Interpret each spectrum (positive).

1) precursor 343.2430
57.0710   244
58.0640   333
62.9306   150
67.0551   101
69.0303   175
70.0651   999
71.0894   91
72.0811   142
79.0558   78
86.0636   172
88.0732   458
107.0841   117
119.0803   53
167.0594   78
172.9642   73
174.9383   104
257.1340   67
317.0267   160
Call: Low-mass fragments fit 72.0811 C4H10N+, 70.0651 C4H8N+, 67.0551 C5H7+, 58.0640 C3H8N+, 57.0710 C4H9+. RT 2.3 min.

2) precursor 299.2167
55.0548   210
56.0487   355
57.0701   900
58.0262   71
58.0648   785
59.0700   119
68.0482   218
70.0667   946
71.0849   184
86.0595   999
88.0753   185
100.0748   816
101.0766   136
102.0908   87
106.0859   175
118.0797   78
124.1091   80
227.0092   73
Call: Low-mass fragments fit 106.0859 C4H12NO2+, 88.0753 C4H10NO+, 86.0595 C4H8NO+, 71.0849 C5H11+, 58.0648 C3H8N+, 57.0701 C4H9+, 56.0487 C3H6N+, 55.0548 C4H7+. RT 2.3 min.

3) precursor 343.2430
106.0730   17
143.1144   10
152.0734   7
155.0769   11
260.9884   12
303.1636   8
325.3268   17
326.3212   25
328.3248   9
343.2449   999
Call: Ion formula C17H36NaO5+; adduct and structure open. This ion alone may not settle the call. RT 2.3 min.

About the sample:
Species: Antarctic bacteria
Instrument: Agilent QTOF
Medium: SCA
Treatment: sodium nitroprusside (SNP)
Project: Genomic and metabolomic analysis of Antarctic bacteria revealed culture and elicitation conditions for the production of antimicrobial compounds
Keywords: Metabolome, Antarctic, Bacteria
